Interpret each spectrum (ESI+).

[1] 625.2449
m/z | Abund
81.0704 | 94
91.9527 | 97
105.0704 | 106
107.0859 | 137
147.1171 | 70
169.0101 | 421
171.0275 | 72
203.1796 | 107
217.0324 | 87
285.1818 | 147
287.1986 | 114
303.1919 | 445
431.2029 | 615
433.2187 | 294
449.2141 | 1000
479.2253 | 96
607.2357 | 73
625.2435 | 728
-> Tentative composition C28H42NaO14+. Another ion of the same compound would help confirm this. (p = 0.68). Retention time: 4.5 min.
Peak formulas, by exact mass: 81.0704: C6H9+ | 105.0704: C8H9+ | 107.0859: C8H11+ | 147.1171: C11H15+ | 169.0101: C5H6NaO5+ | 171.0275: C5H8NaO5+ | 203.1796: C15H23+ | 217.0324: C6H10NaO7+ | 285.1818: C17H26NaO2+ | 287.1986: C17H28NaO2+ | 433.2187: C22H34NaO7+ | 449.2141: C22H34NaO8+ | 479.2253: C23H36NaO9+ | 607.2357: C28H40NaO13+ (loss of H2O) | 625.2435: C28H42NaO14+ (precursor)

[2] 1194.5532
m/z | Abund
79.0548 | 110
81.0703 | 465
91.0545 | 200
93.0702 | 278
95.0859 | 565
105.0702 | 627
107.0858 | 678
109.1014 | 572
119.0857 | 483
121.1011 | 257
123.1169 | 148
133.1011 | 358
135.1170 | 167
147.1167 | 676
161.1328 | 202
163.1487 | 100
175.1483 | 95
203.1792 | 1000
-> Low-mass fragments fit 163.1487 C12H19+, 161.1328 C12H17+, 147.1167 C11H15+, 135.1170 C10H15+, 133.1011 C10H13+, 123.1169 C9H15+, 121.1011 C9H13+, 119.0857 C9H11+, 109.1014 C8H13+, 107.0858 C8H11+, 105.0702 C8H9+, 95.0859 C7H11+, 93.0702 C7H9+, 91.0545 C7H7+, 81.0703 C6H9+, 79.0548 C6H7+. Possible markers: 91.0545 (benzyl or tropylium). No formula scored well. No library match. Retention time: 4.6 min.

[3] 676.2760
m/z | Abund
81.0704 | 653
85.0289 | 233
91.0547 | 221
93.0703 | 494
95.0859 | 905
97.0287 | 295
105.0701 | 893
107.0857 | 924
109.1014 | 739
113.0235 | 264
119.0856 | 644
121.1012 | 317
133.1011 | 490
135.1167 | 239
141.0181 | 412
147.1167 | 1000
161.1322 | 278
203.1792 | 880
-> Low-mass fragments fit 161.1322 C12H17+, 147.1167 C11H15+, 141.0181 C6H5O4+, 135.1167 C10H15+, 133.1011 C10H13+, 121.1012 C9H13+, 119.0856 C9H11+, 113.0235 C5H5O3+, 109.1014 C8H13+, 107.0857 C8H11+, 105.0701 C8H9+, 97.0287 C5H5O2+, 95.0859 C7H11+, 93.0703 C7H9+, 91.0547 C7H7+, 85.0289 C4H5O2+, 81.0704 C6H9+. Possible markers: 91.0547 (benzyl or tropylium). Formula candidates: C25H46N3O18+, score 0.17. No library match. Retention time: 4.6 min.

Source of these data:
Sample origin: Stachytarpheta cayennensis
Instrument: Q Exactive
Latitude and longitude as deposited: 21.59 N, 157.96 W
Material: plant
Method: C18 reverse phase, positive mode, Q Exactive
Extract: methanol-water (4:1)
Project: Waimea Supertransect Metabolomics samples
